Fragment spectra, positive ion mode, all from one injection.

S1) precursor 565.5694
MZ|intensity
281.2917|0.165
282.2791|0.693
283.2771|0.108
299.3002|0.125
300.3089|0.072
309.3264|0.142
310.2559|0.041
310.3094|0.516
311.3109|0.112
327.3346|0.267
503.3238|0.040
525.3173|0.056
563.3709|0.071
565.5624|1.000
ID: [M+H]+ of C36H72N2O2; probably N-[2-(hexadecanoylamino)ethyl]octadecanamide, CCCCCCCCCCCCCCCCCC(=O)NCCNC(=O)CCCCCCCCCCCCCCC or a near isomer. This scan alone may not settle the call. (p = 0.72). tR 8.5 min.
Possible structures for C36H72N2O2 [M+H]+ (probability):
- N-[2-(hexadecanoylamino)ethyl]octadecanamide, CCCCCCCCCCCCCCCCCC(=O)NCCNC(=O)CCCCCCCCCCCCCCC (0.72)
- other (0.28)
Assigned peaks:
- 565.5624 precursor
- 327.3346 C20H43N2O+
- 310.3094 C20H40NO+
- 309.3264 C20H41N2+
- 282.2791 C18H36NO+

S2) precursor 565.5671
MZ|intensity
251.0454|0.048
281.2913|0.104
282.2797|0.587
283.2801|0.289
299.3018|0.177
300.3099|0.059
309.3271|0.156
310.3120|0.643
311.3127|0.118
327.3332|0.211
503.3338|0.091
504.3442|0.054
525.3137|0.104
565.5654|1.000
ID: Ion C36H73N2O2+, likely [M+H]+ of C36H72N2O2; structure open. (p = 0.80). tR 8.5 min.
Possible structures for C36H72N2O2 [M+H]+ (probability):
- N-[2-(hexadecanoylamino)ethyl]octadecanamide, CCCCCCCCCCCCCCCCCC(=O)NCCNC(=O)CCCCCCCCCCCCCCC (0.37)
- N-[4-(hexadecanoylamino)butyl]hexadecanamide, CCCCCCCCCCCCCCCC(=O)NCCCCNC(=O)CCCCCCCCCCCCCCC (0.18)
- other (0.45)
Assigned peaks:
- 565.5654 precursor
- 310.3120 C20H40NO+
- 309.3271 C20H41N2+
- 282.2797 C18H36NO+

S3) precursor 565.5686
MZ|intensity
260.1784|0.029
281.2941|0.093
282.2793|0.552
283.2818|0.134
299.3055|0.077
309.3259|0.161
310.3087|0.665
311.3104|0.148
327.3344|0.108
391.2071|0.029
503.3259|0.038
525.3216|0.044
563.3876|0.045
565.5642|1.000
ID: [M+H]+ of C36H72N2O2; probably N-[2-(hexadecanoylamino)ethyl]octadecanamide, CCCCCCCCCCCCCCCCCC(=O)NCCNC(=O)CCCCCCCCCCCCCCC or a near isomer. (p = 0.71). tR 8.5 min.
Possible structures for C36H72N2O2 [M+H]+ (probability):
- N-[2-(hexadecanoylamino)ethyl]octadecanamide, CCCCCCCCCCCCCCCCCC(=O)NCCNC(=O)CCCCCCCCCCCCCCC (0.71)
- other (0.29)
Assigned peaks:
- 565.5642 precursor
- 327.3344 C20H43N2O+
- 310.3087 C20H40NO+
- 309.3259 C20H41N2+
- 299.3055 C18H39N2O+
- 282.2793 C18H36NO+
- 281.2941 C18H37N2+

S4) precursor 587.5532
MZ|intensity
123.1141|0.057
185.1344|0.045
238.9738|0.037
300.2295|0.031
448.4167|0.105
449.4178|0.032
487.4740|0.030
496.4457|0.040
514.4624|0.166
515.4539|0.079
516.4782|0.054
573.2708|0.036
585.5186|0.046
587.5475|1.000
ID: Composition C36H72N2NaO2+; not identified further. This ion alone may not settle the call. tR 8.5 min.

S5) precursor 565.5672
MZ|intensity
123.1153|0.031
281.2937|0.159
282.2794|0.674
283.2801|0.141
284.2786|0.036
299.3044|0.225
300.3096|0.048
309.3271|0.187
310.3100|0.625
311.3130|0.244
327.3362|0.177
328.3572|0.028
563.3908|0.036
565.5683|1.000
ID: [M+H]+ of C36H72N2O2; probably N-[2-(hexadecanoylamino)ethyl]octadecanamide, CCCCCCCCCCCCCCCCCC(=O)NCCNC(=O)CCCCCCCCCCCCCCC or a near isomer. (p = 0.72). tR 8.5 min.
Possible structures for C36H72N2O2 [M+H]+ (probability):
- N-[2-(hexadecanoylamino)ethyl]octadecanamide, CCCCCCCCCCCCCCCCCC(=O)NCCNC(=O)CCCCCCCCCCCCCCC (0.72)
- other (0.28)
Assigned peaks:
- 565.5683 precursor
- 328.3572 C21H46NO+
- 327.3362 C20H43N2O+
- 310.3100 C20H40NO+
- 309.3271 C20H41N2+
- 299.3044 C18H39N2O+
- 282.2794 C18H36NO+
- 281.2937 C18H37N2+

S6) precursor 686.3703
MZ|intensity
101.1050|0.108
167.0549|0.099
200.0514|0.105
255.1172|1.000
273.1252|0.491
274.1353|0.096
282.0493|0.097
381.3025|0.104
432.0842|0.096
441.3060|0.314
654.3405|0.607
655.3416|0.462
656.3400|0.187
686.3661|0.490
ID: Losses from the precursor: CH4O to 654.3405. tR 8.5 min.

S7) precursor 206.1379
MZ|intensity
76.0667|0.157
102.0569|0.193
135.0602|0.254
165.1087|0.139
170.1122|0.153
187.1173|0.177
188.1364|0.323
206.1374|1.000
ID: Ion formula probably C9H20NO4+. This scan alone may not settle the call. Some main peaks are unassigned, so the spectrum may be mixed. tR 8.5 min.

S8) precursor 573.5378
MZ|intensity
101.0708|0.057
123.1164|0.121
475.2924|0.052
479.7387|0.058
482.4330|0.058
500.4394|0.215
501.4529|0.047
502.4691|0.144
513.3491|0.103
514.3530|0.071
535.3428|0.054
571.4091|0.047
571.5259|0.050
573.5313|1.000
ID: Small ions: 123.1164 C9H15+, 101.0708 C4H9N2O+. tR 8.5 min.

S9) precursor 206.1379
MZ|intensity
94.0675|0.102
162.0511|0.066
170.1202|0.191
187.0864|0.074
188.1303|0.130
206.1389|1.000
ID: Ion formula probably C9H20NO4+. This scan alone may not settle the call. tR 8.6 min.

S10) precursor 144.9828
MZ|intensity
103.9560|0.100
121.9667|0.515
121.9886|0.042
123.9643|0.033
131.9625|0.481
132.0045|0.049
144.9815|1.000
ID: Reads as inorganic or metal-containing ion. (p = 0.80). tR 8.6 min.

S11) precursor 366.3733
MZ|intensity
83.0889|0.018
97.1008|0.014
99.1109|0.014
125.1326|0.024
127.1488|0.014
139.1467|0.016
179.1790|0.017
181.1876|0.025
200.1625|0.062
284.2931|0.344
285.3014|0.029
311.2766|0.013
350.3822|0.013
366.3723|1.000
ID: Ion formula probably C24H48NO+. (p = 0.83). tR 8.7 min.
Assigned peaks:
- 366.3723 precursor
- 284.2931 C18H38NO+
- 179.1790 C13H23+
- 127.1488 C9H19+
- 125.1326 C9H17+
- 97.1008 C7H13+

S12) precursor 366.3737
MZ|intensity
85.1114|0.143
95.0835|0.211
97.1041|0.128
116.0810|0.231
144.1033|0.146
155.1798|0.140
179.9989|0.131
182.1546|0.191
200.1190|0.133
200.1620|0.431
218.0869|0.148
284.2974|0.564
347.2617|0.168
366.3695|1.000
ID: Small ions: 155.1798 C11H23+, 116.0810 C4H10N3O+. tR 8.7 min.

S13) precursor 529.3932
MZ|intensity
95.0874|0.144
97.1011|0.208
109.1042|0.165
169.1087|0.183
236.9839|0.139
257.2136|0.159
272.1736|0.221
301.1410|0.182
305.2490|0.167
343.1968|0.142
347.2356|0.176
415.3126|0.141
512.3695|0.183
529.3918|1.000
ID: Ion formula probably C30H57O5S+. This ion alone may not settle the call. tR 8.7 min.

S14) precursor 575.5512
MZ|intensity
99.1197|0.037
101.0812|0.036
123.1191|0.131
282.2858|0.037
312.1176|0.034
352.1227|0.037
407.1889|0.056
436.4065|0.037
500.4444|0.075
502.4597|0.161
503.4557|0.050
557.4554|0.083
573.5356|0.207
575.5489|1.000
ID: Small ions: 101.0812 C3H9N4+. tR 8.7 min.

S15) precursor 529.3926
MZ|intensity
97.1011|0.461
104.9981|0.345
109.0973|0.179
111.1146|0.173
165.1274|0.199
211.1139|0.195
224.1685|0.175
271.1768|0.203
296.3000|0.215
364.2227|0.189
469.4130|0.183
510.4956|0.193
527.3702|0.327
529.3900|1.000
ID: Ion formula probably C30H57O5S+. This ion alone may not settle the call. Some main peaks are unassigned, so the spectrum may be mixed. tR 8.7 min.

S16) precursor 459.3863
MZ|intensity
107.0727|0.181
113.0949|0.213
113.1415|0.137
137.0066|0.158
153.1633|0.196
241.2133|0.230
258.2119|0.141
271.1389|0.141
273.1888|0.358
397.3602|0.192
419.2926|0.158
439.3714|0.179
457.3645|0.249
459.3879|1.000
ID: Small ions: 153.1633 C11H21+. tR 8.7 min.

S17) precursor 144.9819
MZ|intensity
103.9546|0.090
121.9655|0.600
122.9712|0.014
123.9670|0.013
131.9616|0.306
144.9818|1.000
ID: Reads as inorganic or metal-containing ion. (p = 0.80). tR 8.8 min.

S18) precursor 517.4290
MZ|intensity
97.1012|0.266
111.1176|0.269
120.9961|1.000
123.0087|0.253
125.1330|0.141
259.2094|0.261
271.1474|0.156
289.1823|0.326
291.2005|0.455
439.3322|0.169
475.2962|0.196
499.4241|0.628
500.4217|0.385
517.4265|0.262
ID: Ion formula probably C33H57O4+. This scan alone may not settle the call. tR 8.8 min.

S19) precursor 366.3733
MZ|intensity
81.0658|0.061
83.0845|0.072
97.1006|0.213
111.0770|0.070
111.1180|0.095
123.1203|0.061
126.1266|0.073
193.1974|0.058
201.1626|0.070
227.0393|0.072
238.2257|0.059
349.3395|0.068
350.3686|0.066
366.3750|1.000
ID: Ion formula probably C24H48NO+. tR 8.8 min.

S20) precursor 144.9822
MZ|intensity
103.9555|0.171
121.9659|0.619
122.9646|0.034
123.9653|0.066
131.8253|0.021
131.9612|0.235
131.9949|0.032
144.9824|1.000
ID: Likely iron adduct ion: FeC3H7NO2+. This scan alone may not settle the call. (p = 0.91). tR 8.8 min.

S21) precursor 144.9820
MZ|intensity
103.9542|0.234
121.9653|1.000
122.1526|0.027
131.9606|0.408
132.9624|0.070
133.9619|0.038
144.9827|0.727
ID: Reads as inorganic or metal-containing ion. (p = 0.80). tR 8.8 min.

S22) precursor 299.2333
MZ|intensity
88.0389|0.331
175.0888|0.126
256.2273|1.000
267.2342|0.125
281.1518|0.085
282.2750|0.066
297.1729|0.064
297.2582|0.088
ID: Formula candidates: C16H31N2O3+ (score 0.31, explains 47%). Losses from the precursor: HNCO to 256.2273. Small ions: 88.0389 C3H6NO2+. tR 8.9 min.

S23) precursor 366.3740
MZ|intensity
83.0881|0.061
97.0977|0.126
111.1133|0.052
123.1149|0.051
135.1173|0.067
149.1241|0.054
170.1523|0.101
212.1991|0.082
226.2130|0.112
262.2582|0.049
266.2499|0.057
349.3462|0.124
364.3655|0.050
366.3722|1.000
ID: Ion formula probably C24H48NO+. tR 8.9 min.

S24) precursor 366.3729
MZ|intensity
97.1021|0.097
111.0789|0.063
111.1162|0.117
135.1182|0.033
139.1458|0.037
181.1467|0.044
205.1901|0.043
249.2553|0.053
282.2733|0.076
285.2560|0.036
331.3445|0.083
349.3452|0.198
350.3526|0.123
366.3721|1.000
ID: Likely the lipid FA 24:1 amide (C24H47NO, [M+H]+). tR 8.9 min.

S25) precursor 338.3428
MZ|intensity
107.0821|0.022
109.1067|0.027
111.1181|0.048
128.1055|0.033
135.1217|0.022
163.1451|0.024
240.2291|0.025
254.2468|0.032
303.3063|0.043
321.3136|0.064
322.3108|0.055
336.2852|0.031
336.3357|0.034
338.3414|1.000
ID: Tentatively the lipid FA 22:1 amide (C22H43NO, [M+H]+). tR 8.9 min.

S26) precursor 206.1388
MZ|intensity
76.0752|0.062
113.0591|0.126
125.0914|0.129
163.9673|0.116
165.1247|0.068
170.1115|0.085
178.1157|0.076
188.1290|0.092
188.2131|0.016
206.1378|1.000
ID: Composition C9H20NO4+; not identified further. tR 8.9 min.

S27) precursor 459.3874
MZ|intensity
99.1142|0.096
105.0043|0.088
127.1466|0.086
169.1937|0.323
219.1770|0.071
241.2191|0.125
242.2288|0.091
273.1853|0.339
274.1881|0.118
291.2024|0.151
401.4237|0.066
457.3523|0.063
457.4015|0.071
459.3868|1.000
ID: Ion formula probably C27H55O3S+. This scan alone may not settle the call. tR 9.0 min.

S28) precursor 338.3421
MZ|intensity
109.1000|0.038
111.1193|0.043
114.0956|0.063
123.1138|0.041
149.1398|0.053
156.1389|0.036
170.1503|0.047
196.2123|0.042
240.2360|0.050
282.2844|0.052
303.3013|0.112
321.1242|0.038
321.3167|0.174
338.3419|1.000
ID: Likely the lipid FA 22:1 amide (C22H43NO, [M+H]+). tR 9.0 min.

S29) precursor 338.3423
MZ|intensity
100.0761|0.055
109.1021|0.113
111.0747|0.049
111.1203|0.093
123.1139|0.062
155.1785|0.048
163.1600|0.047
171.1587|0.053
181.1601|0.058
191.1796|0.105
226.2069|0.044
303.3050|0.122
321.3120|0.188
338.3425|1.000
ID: Composition C22H44NO+; not identified further. tR 9.0 min.

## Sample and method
Sample origin: Homo sapiens
Acquired on: maXis
Clinical group: severe dental caries
Extract: methanol-water (4:1)
Method: C18 reverse phase, ESI positive, maXis
Dentition stage: Mixed
Material: saliva
Project: Children Saliva
Accession: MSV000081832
